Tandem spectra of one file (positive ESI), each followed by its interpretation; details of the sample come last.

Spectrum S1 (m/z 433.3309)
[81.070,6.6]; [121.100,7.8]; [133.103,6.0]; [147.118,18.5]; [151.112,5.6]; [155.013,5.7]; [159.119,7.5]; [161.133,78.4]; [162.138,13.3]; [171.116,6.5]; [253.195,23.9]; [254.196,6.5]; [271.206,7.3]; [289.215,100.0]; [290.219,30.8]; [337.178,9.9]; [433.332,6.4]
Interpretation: [M+H]+ of C27H44O4; probably Chlorogenin, CC1CCC2(OC1)OC1CC3C4CC(O)C5CC(O)CCC5(C)C4CCC3(C)C1C2C or a near isomer. Confidence 0.84. Observed at 428 s.
Peaks: m/z 433.332 precursor; m/z 289.215 C19H29O2+; m/z 271.206 C19H27O+; m/z 171.116 C13H15+; m/z 161.133 C12H17+; m/z 151.112 C10H15O+; m/z 147.118 C11H15+; m/z 121.100 C9H13+; m/z 81.070 C6H9+
Ranked candidates for C27H44O4 [M+H]+: Gitogenin, CC1CCC2(OC1)OC1CC3C4CCC5CC(O)C(O)CC5(C)C4CCC3(C)C1C2C (30%); 5beta-spirostan-1beta,3alpha-diol, CC1CCC2(OC1)OC1CC3C4CCC5CC(O)CC(O)C5(C)C4CCC3(C)C1C2C (9%); Digalogenin, CC1CCC2(OC1)OC1C(O)C3C4CCC5CC(O)CCC5(C)C4CCC3(C)C1C2C (8%); CC1CCC2(OC1)OC1CC3C4CCC5C(O)C(O)CCC5(C)C4CCC3(C)C1C2C (7%); Chlorogenin, CC1CCC2(OC1)OC1CC3C4CC(O)C5CC(O)CCC5(C)C4CCC3(C)C1C2C (6%); none of these (40%)

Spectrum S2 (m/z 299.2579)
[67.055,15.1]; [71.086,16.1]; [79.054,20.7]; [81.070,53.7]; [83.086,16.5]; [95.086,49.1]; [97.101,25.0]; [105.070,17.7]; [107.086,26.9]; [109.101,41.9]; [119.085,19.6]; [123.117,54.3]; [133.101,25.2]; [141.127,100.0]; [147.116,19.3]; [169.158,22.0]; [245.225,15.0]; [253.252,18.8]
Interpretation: Tentatively 10-Oxooctadecanoic acid, CCCCCCCCC(=O)CCCCCCCCC(=O)O (C18H34O3, [M+H]+). Confidence 0.65. Observed at 431 s.
Peaks: m/z 253.252 C17H33O+ (CH2O2 lost); m/z 245.225 C18H29+ (3 H2O lost); m/z 169.158 C11H21O+; m/z 147.116 C11H15+; m/z 141.127 C9H17O+; m/z 133.101 C10H13+; m/z 123.117 C9H15+; m/z 119.085 C9H11+; m/z 109.101 C8H13+; m/z 107.086 C8H11+; m/z 105.070 C8H9+; m/z 97.101 C7H13+; m/z 95.086 C7H11+; m/z 83.086 C6H11+; m/z 81.070 C6H9+; m/z 79.054 C6H7+; m/z 71.086 C5H11+; m/z 67.055 C5H7+
Ranked candidates for C18H34O3 [M+H]+: 10-Oxooctadecanoic acid, CCCCCCCCC(=O)CCCCCCCCC(=O)O (65%); none of these (35%)

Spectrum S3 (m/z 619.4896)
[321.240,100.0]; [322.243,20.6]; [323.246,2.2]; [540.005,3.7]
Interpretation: Best ion formula, uncertain: C36H68NaO6+. Confidence 0.82. Observed at 433 s.
Peaks: m/z 321.240 C18H34NaO3+

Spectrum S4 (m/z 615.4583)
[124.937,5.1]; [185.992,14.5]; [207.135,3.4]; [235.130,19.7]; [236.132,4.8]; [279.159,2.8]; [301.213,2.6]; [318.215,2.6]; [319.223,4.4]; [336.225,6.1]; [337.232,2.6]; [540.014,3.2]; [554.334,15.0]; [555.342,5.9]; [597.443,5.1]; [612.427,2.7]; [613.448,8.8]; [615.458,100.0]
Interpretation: Best ion formula, uncertain: C36H64NaO6+. A better scan would help confirm this. Observed at 483 s.

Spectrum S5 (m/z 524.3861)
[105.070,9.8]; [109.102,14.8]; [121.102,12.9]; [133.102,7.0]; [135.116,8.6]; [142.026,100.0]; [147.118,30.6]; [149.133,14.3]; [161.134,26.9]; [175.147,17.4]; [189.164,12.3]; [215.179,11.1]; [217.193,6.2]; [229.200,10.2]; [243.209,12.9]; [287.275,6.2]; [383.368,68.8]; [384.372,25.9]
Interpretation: C30H55NO4P+; most likely C30H54NO4P as [M+H]+. No structure assigned. Confidence 0.79. Observed at 495 s.
Peaks: m/z 383.368 C28H47+; m/z 287.275 C21H35+; m/z 215.179 C16H23+; m/z 189.164 C14H21+; m/z 149.133 C11H17+; m/z 142.026 C2H9NO4P+; m/z 135.116 C10H15+; m/z 133.102 C10H13+; m/z 109.102 C8H13+; m/z 105.070 C8H9+
Ranked candidates for C30H54NO4P [M+H]+: CC(C)C(C)CCC(C)C1CCC2C3CC=C4CC(OP(=O)(O)OCCN)CCC4(C)C3CCC12C (in silico) (15%); none of these (85%)

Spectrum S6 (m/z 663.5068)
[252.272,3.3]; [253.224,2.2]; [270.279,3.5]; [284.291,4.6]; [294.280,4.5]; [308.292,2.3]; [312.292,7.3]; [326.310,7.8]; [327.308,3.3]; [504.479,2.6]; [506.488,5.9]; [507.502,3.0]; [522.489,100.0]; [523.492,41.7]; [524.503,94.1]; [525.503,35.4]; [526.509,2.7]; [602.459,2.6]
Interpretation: Likely the lipid PE-Cer 33:1;O3 (C35H71N2O7P, [M+H]+). Confidence 0.73. Observed at 530 s.
Peaks: m/z 524.503 C33H66NO3+; m/z 522.489 C33H64NO3+; m/z 294.280 C19H36NO+

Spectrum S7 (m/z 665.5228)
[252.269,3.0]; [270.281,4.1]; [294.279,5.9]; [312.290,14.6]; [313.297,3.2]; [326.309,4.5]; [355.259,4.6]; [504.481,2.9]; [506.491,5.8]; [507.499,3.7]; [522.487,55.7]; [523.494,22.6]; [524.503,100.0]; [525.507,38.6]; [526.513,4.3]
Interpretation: A weak lead: PE-Cer 33:0;O3, C35H73N2O7P, [M+H]+. Confidence 0.58. Observed at 532 s.
Peaks: m/z 524.503 C33H66NO3+; m/z 522.487 C33H64NO3+; m/z 506.491 C33H64NO2+; m/z 355.259 C19H35N2O4+; m/z 312.290 C19H38NO2+; m/z 294.279 C19H36NO+

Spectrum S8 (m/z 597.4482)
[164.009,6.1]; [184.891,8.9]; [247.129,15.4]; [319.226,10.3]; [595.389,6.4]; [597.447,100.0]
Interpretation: Best ion formula, uncertain: C36H62NaO5+. Another ion of the same compound would help confirm this. Observed at 534 s.

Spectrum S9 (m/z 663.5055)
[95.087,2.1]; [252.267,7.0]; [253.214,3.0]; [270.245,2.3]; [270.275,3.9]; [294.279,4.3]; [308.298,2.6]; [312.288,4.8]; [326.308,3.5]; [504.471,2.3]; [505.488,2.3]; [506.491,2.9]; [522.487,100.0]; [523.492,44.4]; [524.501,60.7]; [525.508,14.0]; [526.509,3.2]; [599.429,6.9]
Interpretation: Likely the lipid PE-Cer 33:1;O3 (C35H71N2O7P, [M+H]+). Confidence 0.74. Observed at 539 s.
Peaks: m/z 524.501 C33H66NO3+; m/z 522.487 C33H64NO3+; m/z 312.288 C19H38NO2+; m/z 294.279 C19H36NO+

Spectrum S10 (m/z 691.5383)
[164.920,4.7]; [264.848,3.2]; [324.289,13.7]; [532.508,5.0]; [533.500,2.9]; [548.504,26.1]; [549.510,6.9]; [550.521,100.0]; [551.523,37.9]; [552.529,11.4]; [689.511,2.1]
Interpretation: Best ion formula, uncertain: C37H76N2O7P+. Confidence 0.59. Observed at 545 s.
Peaks: m/z 550.521 C35H68NO3+; m/z 548.504 C35H66NO3+; m/z 532.508 C35H66NO2+; m/z 324.289 C20H38NO2+

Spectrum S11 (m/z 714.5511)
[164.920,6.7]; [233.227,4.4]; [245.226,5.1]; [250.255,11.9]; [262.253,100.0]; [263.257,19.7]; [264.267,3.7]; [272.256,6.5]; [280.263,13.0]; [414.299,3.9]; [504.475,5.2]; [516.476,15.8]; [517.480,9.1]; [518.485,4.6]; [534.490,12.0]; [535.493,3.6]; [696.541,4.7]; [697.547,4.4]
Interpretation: A weak lead: HexCer 34:2;O3, C40H75NO9, [M+H]+. Confidence 0.52. Observed at 550 s.
Peaks: m/z 696.541 C40H74NO8+ (H2O lost); m/z 534.490 C34H64NO3+; m/z 517.480 C31H65O5+; m/z 516.476 C34H62NO2+; m/z 504.475 C33H62NO2+; m/z 280.263 C18H34NO+; m/z 262.253 C18H32N+; m/z 245.226 C18H29+; m/z 233.227 C17H29+

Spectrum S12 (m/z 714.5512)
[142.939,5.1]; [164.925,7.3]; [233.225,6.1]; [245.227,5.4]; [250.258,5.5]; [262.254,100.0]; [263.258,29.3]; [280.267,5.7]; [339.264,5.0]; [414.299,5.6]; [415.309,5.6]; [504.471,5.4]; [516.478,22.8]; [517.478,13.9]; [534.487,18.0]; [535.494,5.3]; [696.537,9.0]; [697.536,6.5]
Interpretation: A weak lead: HexCer 34:2;O3, C40H75NO9, [M+H]+. Confidence 0.52. Observed at 552 s.
Peaks: m/z 534.487 C34H64NO3+; m/z 517.478 C38H61+; m/z 516.478 C34H62NO2+; m/z 262.254 C18H32N+; m/z 245.227 C18H29+; m/z 233.225 C17H29+

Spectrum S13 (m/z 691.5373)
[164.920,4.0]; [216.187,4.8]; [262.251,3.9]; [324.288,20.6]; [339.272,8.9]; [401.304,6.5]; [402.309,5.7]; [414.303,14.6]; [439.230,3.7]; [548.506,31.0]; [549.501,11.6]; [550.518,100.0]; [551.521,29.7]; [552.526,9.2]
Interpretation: Losses from the precursor: C2H8NO4P to 550.518. Ranked ion formulas (unconfirmed): C37H76N2O7P+ (87% of fragment height). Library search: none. Observed at 554 s.

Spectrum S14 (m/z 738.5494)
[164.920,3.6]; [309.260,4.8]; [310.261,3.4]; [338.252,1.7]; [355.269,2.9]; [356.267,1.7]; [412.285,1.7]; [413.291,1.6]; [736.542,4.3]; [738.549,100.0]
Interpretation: Composition C40H77NNaO9+; not identified further. Another ion of the same compound would help confirm this. Observed at 562 s.

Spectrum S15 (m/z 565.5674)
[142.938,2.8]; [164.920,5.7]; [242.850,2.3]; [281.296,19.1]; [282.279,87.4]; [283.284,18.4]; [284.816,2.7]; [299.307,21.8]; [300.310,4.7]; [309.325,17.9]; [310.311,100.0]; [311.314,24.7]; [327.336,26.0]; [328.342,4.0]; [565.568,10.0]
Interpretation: [M+H]+ of C36H72N2O2; probably N-[2-(hexadecanoylamino)ethyl]octadecanamide, CCCCCCCCCCCCCCCCCC(=O)NCCNC(=O)CCCCCCCCCCCCCCC or a near isomer. Confidence 0.73. Observed at 563 s.
Peaks: m/z 565.568 precursor; m/z 327.336 C20H43N2O+; m/z 310.311 C20H40NO+; m/z 309.325 C20H41N2+; m/z 299.307 C18H39N2O+; m/z 282.279 C18H36NO+; m/z 281.296 C18H37N2+
Ranked candidates for C36H72N2O2 [M+H]+: N-[2-(hexadecanoylamino)ethyl]octadecanamide, CCCCCCCCCCCCCCCCCC(=O)NCCNC(=O)CCCCCCCCCCCCCCC (73%); none of these (27%)

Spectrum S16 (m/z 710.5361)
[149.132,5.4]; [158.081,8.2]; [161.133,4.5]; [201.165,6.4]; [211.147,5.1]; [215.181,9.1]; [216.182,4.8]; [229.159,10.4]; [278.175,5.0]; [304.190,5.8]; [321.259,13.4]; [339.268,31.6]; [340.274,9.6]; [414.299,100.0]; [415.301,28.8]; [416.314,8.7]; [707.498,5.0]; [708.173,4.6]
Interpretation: Best ion formula, uncertain: C44H72NO6+. Confidence 0.53. Observed at 566 s.
Peaks: m/z 416.314 C26H42NO3+; m/z 414.299 C26H40NO3+; m/z 339.268 C24H35O+; m/z 321.259 C24H33+; m/z 304.190 C18H26NO3+; m/z 278.175 C16H24NO3+; m/z 229.159 C16H21O+; m/z 211.147 C16H19+; m/z 201.165 C15H21+; m/z 161.133 C12H17+; m/z 158.081 C7H12NO3+; m/z 149.132 C11H17+
Ranked candidates for C44H71NO6 [M+H]+: CCC=CCC=CCC=CCCCCCCCC(=O)OC1CCC2(C)C(CCC3C2CC(O)C2(C)C(C(C)CCC(=O)NCC(=O)O)CCC32)C1 (15%); none of these (85%)

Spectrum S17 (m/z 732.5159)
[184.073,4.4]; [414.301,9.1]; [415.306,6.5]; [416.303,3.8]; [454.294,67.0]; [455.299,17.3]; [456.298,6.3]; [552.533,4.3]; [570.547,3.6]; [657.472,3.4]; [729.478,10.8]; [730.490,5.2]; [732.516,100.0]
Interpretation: C44H71NNaO6+; most likely C44H71NO6 as [M+Na]+. No structure assigned. Another ion of the same compound would help confirm this. Confidence 0.87. Observed at 569 s.
Peaks: m/z 732.516 precursor; m/z 415.306 C23H43O6+; m/z 414.301 C26H40NO3+; m/z 184.073 C10H11NNaO+

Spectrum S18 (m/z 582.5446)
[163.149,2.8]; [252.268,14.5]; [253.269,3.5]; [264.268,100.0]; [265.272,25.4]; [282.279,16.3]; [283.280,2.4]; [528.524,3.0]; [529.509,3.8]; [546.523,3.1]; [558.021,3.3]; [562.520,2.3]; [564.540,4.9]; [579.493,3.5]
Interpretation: A weak lead: Cer 36:1;O3, C36H71NO4, [M+H]+. Confidence 0.55. Observed at 572 s.
Peaks: m/z 282.279 C18H36NO+; m/z 264.268 C18H34N+; m/z 252.268 C17H34N+

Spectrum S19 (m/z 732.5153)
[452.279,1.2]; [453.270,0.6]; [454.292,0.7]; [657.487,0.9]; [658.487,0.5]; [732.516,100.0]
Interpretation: C44H71NNaO6+; most likely C44H71NO6 as [M+Na]+. No structure assigned. A better scan would help confirm this. Confidence 0.83. Observed at 572 s.
Peaks: m/z 732.516 precursor; m/z 454.292 C26H41NNaO4+

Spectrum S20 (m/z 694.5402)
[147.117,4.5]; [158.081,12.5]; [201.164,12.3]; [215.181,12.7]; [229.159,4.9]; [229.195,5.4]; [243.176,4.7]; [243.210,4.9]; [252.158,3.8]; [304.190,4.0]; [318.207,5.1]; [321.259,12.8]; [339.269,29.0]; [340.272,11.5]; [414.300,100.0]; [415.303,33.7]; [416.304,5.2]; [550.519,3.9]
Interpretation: [M+H-H2O]+ of C44H73NO6; a weak lead is CCCCCC=CCC=CCCCCCCCC(=O)OC1CCC2(C)C(CCC3C2CC(O)C2(C)C(C(C)CCC(=O)NCC(=O)O)CCC32)C1 or something close to it. Confidence 0.58. Observed at 575 s.
Peaks: m/z 414.300 C26H40NO3+; m/z 339.269 C24H35O+; m/z 321.259 C24H33+; m/z 318.207 C19H28NO3+; m/z 243.210 C18H27+; m/z 229.195 C17H25+; m/z 229.159 C16H21O+; m/z 201.164 C15H21+; m/z 158.081 C7H12NO3+; m/z 147.117 C11H15+
Ranked candidates for C44H73NO6 [M+H-H2O]+: CCCCCC=CCC=CCCCCCCCC(=O)OC1CCC2(C)C(CCC3C2CC(O)C2(C)C(C(C)CCC(=O)NCC(=O)O)CCC32)C1 (58%); none of these (42%)

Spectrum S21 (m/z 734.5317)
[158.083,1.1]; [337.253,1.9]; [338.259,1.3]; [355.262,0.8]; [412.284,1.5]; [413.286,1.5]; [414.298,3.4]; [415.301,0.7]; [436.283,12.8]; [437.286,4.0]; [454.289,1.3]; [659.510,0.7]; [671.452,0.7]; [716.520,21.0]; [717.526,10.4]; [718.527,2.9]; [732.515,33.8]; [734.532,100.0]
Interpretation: Best ion formula, uncertain: C44H73NNaO6+. Confidence 0.83. Observed at 576 s.
Peaks: m/z 734.532 precursor; m/z 717.526 C44H72NNaO5+•; m/z 716.520 C44H71NNaO5+ (H2O lost); m/z 413.286 C21H42NaO6+; m/z 337.253 C24H33O+

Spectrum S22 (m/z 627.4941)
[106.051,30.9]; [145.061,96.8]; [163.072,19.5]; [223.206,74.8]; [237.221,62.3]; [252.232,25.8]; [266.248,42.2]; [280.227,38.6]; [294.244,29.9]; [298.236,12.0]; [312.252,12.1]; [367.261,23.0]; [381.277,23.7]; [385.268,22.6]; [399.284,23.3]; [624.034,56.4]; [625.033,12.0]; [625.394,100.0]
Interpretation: Best ion formula, uncertain: C35H67N2O7+. Confidence 0.81. Observed at 577 s.
Peaks: m/z 399.284 C21H39N2O5+; m/z 385.268 C20H37N2O5+; m/z 381.277 C21H37N2O4+; m/z 367.261 C20H35N2O4+; m/z 312.252 C18H34NO3+; m/z 294.244 C18H32NO2+; m/z 280.227 C17H30NO2+; m/z 266.248 C17H32NO+; m/z 252.232 C16H30NO+; m/z 237.221 C16H29O+; m/z 223.206 C15H27O+; m/z 145.061 C5H9N2O3+; m/z 106.051 C3H8NO3+

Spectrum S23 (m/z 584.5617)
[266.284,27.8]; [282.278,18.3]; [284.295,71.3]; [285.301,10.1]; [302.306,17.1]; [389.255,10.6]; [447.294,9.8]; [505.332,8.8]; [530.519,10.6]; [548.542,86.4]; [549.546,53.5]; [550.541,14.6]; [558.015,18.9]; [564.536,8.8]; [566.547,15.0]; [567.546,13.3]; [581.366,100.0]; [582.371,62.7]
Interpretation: Composition C36H74NO4+; not identified further. A better scan would help confirm this. Observed at 583 s.

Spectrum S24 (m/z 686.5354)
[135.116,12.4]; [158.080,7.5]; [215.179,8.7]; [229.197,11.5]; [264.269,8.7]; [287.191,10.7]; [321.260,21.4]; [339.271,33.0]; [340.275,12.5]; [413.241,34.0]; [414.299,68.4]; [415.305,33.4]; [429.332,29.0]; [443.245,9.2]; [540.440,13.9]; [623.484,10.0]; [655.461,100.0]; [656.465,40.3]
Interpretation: Best ion formula, uncertain: C42H72NO6+. Observed at 585 s.

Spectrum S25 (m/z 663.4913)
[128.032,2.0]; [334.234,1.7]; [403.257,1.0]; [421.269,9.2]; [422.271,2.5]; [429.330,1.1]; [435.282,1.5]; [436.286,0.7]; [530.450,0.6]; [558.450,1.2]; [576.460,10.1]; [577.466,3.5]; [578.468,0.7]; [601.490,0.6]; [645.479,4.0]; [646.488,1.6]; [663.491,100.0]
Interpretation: [M+Na]+ of C36H68N2O7; a weak lead is Topostin D (D640), CCCCCCCCCCCCCC(CC(=O)NCC(=O)NC(CO)C(=O)O)OC(=O)CCCCCCCCCCCC(C)C or something close to it. Confidence 0.53. Observed at 585 s.
Peaks: m/z 663.491 precursor; m/z 646.488 C36H67N2NaO6+•; m/z 645.479 C36H66N2NaO6+ (H2O lost); m/z 601.490 C35H66N2NaO4+ (CH2O3 lost); m/z 435.282 C22H40N2NaO5+; m/z 429.330 C21H46N2NaO5+; m/z 421.269 C21H38N2NaO5+; m/z 403.257 C21H36N2NaO4+; m/z 334.234 C18H33NNaO3+; m/z 128.032 C3H7NNaO3+
Ranked candidates for C36H68N2O7 [M+Na]+: CC(C)CCCCCCCCCCCC(=O)OC(CCCCCCCCCCC(C)C)CC(=O)NCC(=O)NC(CO)C(=O)O (30%); Topostin D (D640), CCCCCCCCCCCCCC(CC(=O)NCC(=O)NC(CO)C(=O)O)OC(=O)CCCCCCCCCCCC(C)C (11%); NAGlySer 15:0/16:0, CCCCCCCCCCCCCCC(=O)OC(CCCCCCCC)CCCCCCC(=O)NCC(=O)NC(CO)C(=O)O (4%); CC(C)CCCCCCCCCCCC(CC(=O)NCC(=O)NC(CO)C(=O)O)OC(=O)CCCCCCCCCCC(C)C (in silico) (3%); none of these (52%)

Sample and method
Sample origin: Homo sapiens
Instrument: maXis
Preparation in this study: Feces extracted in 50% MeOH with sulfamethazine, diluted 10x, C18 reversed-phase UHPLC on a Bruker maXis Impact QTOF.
Run details: method: C18 RP-UHPLC, Bruker maXis Impact; treatment: with buffer; material: feces; clinical group: HIV infection with opioid and methamphetamine addiction; extract: 50% methanol
Project: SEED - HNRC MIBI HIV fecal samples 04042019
Tags: CMI, SEED, HIV, fecal, Human
